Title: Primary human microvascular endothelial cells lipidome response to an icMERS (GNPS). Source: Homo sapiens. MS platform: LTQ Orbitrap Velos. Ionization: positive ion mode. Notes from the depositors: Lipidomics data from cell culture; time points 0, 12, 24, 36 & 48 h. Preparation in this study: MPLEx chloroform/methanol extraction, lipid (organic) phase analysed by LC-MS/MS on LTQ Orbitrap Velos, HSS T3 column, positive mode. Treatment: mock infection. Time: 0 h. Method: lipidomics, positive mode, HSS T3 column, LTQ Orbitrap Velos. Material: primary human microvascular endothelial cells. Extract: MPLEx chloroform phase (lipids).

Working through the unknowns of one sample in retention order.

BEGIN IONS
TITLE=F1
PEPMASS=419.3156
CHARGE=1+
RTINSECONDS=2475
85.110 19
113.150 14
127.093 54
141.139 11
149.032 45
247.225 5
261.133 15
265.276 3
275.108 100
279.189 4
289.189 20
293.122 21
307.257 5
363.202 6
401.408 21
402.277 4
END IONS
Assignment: The ion is C26H43O4+. This scan alone may not settle the call. Some main peaks are unassigned, so the spectrum may be mixed.

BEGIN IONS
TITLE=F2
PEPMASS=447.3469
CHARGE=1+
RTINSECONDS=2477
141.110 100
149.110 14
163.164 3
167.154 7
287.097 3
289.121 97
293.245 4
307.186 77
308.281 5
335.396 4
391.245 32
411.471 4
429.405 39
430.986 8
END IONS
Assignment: Best ion formula, uncertain: C28H47O4+. Some main peaks are unassigned, so the spectrum may be mixed.

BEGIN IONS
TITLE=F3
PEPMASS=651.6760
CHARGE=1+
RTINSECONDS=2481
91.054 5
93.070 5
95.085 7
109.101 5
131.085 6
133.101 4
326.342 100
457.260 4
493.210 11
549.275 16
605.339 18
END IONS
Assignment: Best ion formula, uncertain: C42H87N2O2+.
Peak formulas, by exact mass: 326.342: C21H44NO+; 131.085: C10H11+; 109.101: C8H13+; 95.085: C7H11+; 93.070: C7H9+; 91.054: C7H7+

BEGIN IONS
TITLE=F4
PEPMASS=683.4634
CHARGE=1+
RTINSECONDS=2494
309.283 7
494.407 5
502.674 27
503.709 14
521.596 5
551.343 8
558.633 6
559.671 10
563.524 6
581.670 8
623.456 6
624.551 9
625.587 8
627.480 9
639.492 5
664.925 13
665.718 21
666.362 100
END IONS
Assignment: Best ion formula, uncertain: C40H63N2O7+. This ion alone may not settle the call. Some main peaks are unassigned, so the spectrum may be mixed.

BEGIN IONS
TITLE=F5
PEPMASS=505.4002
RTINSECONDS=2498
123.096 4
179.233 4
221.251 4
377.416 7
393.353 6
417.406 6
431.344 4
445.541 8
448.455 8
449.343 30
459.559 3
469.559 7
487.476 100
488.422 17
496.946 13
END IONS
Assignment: Best ion formula, uncertain: C30H53N2O4+. This scan alone may not settle the call. Some main peaks are unassigned, so the spectrum may be mixed.

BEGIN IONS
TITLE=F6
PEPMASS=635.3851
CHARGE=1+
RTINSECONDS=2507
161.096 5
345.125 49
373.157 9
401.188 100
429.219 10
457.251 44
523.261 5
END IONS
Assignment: Ranked ion formulas (unconfirmed): C39H56O5P+ (score 0.44, explains 97%). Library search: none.

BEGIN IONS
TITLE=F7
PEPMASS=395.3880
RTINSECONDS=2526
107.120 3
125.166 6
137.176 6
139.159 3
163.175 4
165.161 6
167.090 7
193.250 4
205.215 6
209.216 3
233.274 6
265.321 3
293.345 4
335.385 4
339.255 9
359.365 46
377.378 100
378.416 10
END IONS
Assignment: C26H51O2+; most likely C26H50O2 as [M+H]+. No structure assigned.
Peak formulas, by exact mass: 377.378: C26H49O+

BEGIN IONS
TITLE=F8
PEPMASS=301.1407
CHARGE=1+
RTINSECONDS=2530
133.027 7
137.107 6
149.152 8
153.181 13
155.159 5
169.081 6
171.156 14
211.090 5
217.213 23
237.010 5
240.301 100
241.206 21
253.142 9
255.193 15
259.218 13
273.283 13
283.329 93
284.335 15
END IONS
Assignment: Best ion formula, uncertain: C16H22NaO4+. This scan alone may not settle the call. Some main peaks are unassigned, so the spectrum may be mixed.

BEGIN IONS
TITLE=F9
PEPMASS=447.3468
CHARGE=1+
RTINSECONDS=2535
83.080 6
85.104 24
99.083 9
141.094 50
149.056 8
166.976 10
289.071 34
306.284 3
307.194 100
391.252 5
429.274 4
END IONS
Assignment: C28H47O4+; most likely C28H46O4 as [M+H]+. No structure assigned. Some main peaks are unassigned, so the spectrum may be mixed.

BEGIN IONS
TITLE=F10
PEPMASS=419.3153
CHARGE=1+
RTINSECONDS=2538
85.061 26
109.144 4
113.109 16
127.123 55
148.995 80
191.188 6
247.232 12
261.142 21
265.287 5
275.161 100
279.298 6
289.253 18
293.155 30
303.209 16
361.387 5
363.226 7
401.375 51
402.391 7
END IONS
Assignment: Best ion formula, uncertain: C26H43O4+. Some main peaks are unassigned, so the spectrum may be mixed.

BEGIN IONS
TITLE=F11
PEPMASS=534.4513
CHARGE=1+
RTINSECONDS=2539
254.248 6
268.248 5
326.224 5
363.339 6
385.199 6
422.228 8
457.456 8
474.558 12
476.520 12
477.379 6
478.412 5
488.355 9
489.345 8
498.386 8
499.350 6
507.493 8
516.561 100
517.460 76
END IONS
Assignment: Best ion formula, uncertain: C33H60NO4+. This scan alone may not settle the call. Some main peaks are unassigned, so the spectrum may be mixed.

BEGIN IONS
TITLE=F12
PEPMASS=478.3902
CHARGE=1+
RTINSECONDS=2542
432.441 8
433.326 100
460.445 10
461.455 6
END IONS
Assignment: Best ion formula, uncertain: C29H52NO4+. This scan alone may not settle the call. Some main peaks are unassigned, so the spectrum may be mixed.

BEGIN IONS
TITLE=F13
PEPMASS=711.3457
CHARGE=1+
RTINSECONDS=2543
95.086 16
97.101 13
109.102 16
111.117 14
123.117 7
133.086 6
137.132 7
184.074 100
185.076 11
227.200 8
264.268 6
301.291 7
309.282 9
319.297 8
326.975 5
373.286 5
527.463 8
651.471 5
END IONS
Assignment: By mass alone: 137.132 C10H17+, 133.086 C6H13O3+, 123.117 C9H15+, 111.117 C8H15+, 109.102 C8H13+, 97.101 C7H13+, 95.086 C7H11+. No confident formula. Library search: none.

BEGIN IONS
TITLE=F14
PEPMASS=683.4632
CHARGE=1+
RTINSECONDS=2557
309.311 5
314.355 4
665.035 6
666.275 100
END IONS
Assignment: Best ion formula, uncertain: C40H63N2O7+. This ion alone may not settle the call. Some main peaks are unassigned, so the spectrum may be mixed.

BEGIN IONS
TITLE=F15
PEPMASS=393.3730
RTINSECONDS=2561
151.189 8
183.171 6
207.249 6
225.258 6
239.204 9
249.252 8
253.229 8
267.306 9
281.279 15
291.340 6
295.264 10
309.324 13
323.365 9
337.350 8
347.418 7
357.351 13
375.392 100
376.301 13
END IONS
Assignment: Best ion formula, uncertain: C26H49O2+. This scan alone may not settle the call. Some main peaks are unassigned, so the spectrum may be mixed.
